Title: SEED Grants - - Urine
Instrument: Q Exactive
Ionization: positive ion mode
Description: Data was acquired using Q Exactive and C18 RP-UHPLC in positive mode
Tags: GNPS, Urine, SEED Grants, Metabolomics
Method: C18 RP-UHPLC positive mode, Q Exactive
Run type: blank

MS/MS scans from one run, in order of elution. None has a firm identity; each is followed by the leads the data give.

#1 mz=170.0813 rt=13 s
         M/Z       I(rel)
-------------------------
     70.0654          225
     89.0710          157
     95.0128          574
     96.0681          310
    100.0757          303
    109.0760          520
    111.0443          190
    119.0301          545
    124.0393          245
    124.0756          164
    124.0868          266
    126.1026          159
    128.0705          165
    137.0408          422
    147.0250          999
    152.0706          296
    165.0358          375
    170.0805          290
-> Likely formula C8H11NO3 ([M+H]+, ion C8H12NO3+).

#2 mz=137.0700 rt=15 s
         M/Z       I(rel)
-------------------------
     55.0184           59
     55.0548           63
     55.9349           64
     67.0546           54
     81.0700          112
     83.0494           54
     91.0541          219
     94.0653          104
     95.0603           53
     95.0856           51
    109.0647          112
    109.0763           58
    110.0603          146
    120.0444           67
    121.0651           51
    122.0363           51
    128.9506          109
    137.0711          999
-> The ion is C7H9N2O+.
Peak assignments: 137.0711: C7H9N2O+ precursor; 120.0444: C7H6NO+ (NH3 lost); 110.0603: C6H8NO+ (HCN lost); 109.0763: C6H9N2+ (CO lost); 95.0603: C5H7N2+ (C2H2O lost); 94.0653: C6H8N+ (HNCO lost); 83.0494: C5H7O+ (C2H2N2 lost); 81.0700: C6H9+ (CN2O lost); 67.0546: C5H7+ (C2H2N2O lost); 55.0548: C4H7+ (C3H2N2O lost); 55.0184: C3H3O+ (C4H6N2 lost)

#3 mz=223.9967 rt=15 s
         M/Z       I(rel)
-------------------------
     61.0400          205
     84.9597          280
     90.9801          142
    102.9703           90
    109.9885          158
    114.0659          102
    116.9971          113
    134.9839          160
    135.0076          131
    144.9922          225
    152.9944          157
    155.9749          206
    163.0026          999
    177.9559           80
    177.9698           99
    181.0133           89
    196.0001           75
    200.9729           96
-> Probably not a sample metabolite as such: calcium adduct ion, CaC6H9O5Na+.

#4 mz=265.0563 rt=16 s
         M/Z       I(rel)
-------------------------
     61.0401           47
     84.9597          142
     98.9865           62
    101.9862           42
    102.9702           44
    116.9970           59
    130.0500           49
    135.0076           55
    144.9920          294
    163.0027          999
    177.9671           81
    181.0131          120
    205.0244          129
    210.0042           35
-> Candidate ion formulas, none certain: C10H9N4O5+, score 0.10. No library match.

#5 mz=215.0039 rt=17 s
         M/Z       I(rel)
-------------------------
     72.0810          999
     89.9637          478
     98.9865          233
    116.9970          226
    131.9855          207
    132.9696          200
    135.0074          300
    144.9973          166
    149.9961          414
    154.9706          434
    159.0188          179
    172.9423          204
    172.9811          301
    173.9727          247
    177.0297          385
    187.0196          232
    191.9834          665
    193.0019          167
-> No formula scored well. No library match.

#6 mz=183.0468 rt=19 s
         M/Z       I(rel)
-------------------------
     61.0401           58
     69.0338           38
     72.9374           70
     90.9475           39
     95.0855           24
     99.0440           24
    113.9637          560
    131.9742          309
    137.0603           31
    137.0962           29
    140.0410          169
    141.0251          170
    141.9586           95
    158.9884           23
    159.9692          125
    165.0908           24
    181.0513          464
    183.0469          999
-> Probably not a sample metabolite as such: iron adduct ion, FeC8H15O+.

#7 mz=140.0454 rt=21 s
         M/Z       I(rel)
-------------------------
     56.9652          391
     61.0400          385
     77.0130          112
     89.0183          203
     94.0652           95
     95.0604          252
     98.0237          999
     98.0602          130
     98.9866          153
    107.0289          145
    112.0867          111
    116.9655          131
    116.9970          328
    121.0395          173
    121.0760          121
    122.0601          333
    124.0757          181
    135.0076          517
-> Ion formula probably C5H6N3O2+. This ion alone may not settle the call. Some main peaks are unassigned, so the spectrum may be mixed.

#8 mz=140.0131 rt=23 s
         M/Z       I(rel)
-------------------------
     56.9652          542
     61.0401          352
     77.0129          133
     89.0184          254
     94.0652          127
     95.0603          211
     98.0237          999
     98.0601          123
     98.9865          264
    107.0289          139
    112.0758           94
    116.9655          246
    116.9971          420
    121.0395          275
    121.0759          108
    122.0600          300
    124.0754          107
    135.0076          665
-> No formula scored well. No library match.

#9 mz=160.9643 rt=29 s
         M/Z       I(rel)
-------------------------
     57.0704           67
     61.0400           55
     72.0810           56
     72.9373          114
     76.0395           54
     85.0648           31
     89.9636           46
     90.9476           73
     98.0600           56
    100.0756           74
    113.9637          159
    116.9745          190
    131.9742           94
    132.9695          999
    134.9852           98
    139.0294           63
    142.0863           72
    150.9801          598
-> Losses from the precursor: CO to 132.9695, CO2 to 116.9745. No formula scored well. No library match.

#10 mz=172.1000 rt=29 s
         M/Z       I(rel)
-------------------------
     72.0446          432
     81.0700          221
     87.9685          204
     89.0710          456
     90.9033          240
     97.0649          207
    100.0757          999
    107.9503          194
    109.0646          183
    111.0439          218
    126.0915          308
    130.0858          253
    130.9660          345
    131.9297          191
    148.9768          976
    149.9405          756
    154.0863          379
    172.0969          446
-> No formula scored well. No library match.

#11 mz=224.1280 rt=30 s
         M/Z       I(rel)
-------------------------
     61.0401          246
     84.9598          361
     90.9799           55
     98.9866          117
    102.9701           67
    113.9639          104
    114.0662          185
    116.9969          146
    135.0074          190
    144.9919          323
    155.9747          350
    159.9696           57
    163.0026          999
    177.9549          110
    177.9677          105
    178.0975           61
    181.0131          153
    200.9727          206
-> Ion formula probably C12H18NO3+. The call may need more than this one scan. Some main peaks are unassigned, so the spectrum may be mixed.

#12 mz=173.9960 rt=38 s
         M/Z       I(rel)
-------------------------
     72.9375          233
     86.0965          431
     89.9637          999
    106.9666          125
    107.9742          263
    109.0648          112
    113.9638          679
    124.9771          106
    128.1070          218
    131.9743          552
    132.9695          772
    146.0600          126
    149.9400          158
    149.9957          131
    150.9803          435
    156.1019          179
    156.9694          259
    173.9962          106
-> Probably not a sample metabolite as such: iron adduct ion, FeC3H8N3O2+.

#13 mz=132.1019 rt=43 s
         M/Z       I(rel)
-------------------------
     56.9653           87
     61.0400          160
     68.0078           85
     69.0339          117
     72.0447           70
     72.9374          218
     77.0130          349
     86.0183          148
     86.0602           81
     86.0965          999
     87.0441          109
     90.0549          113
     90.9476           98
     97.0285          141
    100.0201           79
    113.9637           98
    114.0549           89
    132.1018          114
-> Likely formula C6H13NO2 ([M+H]+, ion C6H14NO2+).
Peak assignments: 132.1018: C6H14NO2+ precursor; 90.0549: C3H8NO2+ (C3H6 lost); 87.0441: C4H7O2+ (C2H7N lost); 86.0965: C5H12N+ (CH2O2 lost); 86.0602: C4H8NO+ (C2H6O lost); 72.0447: C3H6NO+ (C3H8O lost); 69.0339: C4H5O+ (C2H9NO lost)

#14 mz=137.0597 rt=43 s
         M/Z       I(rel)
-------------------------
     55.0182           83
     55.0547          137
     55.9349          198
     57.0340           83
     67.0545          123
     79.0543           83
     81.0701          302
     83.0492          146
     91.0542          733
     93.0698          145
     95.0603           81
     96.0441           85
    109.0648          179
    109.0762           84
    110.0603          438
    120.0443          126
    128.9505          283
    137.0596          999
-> Likely formula C8H8O2 ([M+H]+, ion C8H9O2+).
Peak assignments: 137.0596: C8H9O2+ precursor; 109.0648: C7H9O+ (CO lost); 93.0698: C7H9+ (CO2 lost); 91.0542: C7H7+ (CH2O2 lost); 83.0492: C5H7O+ (C3H2O lost); 81.0701: C6H9+ (C2O2 lost); 79.0543: C6H7+ (C2H2O2 lost); 67.0545: C5H7+ (C3H2O2 lost); 57.0340: C3H5O+ (C5H4O lost); 55.0547: C4H7+ (C4H2O2 lost); 55.0182: C3H3O+ (C5H6O lost)

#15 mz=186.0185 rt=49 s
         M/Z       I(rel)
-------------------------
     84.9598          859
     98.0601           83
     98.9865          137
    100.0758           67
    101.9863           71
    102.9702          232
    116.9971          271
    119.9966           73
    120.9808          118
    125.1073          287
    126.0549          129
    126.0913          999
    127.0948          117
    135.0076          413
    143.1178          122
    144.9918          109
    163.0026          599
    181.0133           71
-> No formula scored well. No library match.

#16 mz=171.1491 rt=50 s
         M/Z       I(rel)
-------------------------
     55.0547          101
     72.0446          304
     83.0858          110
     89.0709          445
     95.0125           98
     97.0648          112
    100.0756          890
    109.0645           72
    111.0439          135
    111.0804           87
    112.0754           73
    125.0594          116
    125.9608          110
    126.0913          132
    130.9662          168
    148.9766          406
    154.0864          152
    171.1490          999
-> Likely formula C9H18N2O ([M+H]+, ion C9H19N2O+).
Peak assignments: 171.1490: C9H19N2O+ precursor; 126.0913: C7H12NO+ (C2H7N lost); 112.0754: C6H10NO+ (C3H9N lost); 111.0804: C7H11O+ (C2H8N2 lost); 100.0756: C5H10NO+ (C4H9N lost); 97.0648: C6H9O+ (C3H10N2 lost); 89.0709: C3H9N2O+ (C6H10 lost); 83.0858: C6H11+ (C3H8N2O lost); 72.0446: C3H6NO+ (C6H13N lost); 55.0547: C4H7+

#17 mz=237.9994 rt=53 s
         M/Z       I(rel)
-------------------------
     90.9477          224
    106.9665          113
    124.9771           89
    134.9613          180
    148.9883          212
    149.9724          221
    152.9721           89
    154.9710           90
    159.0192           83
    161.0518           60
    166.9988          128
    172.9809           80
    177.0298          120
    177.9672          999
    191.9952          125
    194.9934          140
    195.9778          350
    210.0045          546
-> Likely inorganic or metal-containing ion.

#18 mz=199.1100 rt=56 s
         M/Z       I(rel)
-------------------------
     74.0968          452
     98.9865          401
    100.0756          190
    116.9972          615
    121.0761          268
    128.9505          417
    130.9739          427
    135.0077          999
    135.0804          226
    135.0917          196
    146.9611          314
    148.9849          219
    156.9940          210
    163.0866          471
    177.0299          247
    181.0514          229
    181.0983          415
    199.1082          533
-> Fragments with one fitting formula: 135.0917 C8H11N2+, 135.0804 C9H11O+, 121.0761 C7H9N2+, 74.0968 C4H12N+. No formula scored well. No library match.

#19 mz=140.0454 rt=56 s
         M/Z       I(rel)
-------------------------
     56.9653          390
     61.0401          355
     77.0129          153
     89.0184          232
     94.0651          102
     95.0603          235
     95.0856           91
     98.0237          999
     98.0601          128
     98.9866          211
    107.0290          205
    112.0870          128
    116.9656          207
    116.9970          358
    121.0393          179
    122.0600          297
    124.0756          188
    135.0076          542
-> Ion formula probably C5H6N3O2+. This ion alone may not settle the call. Some main peaks are unassigned, so the spectrum may be mixed.

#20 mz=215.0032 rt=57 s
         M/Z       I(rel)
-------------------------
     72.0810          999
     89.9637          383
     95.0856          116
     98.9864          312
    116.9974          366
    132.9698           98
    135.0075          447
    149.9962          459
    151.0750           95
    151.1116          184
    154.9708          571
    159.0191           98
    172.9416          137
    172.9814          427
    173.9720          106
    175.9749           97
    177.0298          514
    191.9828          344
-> No formula scored well. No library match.

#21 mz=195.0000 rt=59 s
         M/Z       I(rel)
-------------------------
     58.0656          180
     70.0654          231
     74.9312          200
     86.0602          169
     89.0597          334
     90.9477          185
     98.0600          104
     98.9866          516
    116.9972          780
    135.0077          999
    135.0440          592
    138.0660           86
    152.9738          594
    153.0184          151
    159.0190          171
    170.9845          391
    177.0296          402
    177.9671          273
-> Probably not a sample metabolite as such: calcium adduct ion, CaC4H11O4S+.

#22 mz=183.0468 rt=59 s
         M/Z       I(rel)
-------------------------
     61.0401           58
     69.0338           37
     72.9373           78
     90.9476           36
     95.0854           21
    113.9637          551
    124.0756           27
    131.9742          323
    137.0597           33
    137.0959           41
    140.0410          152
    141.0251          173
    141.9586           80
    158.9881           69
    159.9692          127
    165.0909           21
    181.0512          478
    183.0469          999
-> Probably not a sample metabolite as such: iron adduct ion, FeC8H15O+.

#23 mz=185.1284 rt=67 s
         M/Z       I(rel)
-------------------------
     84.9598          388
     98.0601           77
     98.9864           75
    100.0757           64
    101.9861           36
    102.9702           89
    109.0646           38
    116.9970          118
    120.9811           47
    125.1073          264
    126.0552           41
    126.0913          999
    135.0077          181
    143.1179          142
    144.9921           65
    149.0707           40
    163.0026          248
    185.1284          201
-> Likely formula C9H16N2O2 ([M+H]+, ion C9H17N2O2+).
Peak assignments: 185.1284: C9H17N2O2+ precursor; 143.1179: C7H15N2O+ (C2H2O lost); 126.0913: C7H12NO+ (C2H5NO lost); 126.0552: C6H8NO2+ (C3H9N lost); 125.1073: C7H13N2+ (C2H4O2 lost); 100.0757: C5H10NO+ (C4H7NO lost); 98.0601: C5H8NO+ (C4H9NO lost)
Chance of each structure for C9H16N2O2 [M+H]+: N-[3-(2-oxopyrrolidin-1-yl)propyl]acetamide, CC(=O)NCCCN1CCCC1=O: 0.28; none of these: 0.72

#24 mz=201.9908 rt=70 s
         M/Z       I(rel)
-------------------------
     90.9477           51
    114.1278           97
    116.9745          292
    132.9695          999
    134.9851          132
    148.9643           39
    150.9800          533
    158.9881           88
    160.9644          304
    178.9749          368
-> Likely inorganic or metal-containing ion.

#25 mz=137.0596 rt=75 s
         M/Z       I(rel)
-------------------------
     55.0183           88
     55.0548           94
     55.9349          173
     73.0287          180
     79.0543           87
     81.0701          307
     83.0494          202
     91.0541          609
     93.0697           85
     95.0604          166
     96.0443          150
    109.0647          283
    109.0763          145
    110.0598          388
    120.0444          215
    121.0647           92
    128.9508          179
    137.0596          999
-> Likely formula C8H8O2 ([M+H]+, ion C8H9O2+).
Peak assignments: 137.0596: C8H9O2+ precursor; 109.0647: C7H9O+ (CO lost); 93.0697: C7H9+ (CO2 lost); 91.0541: C7H7+ (CH2O2 lost); 83.0494: C5H7O+ (C3H2O lost); 81.0701: C6H9+ (C2O2 lost); 79.0543: C6H7+ (C2H2O2 lost); 73.0287: C3H5O2+ (C5H4 lost); 55.0548: C4H7+ (C4H2O2 lost); 55.0183: C3H3O+ (C5H6O lost)
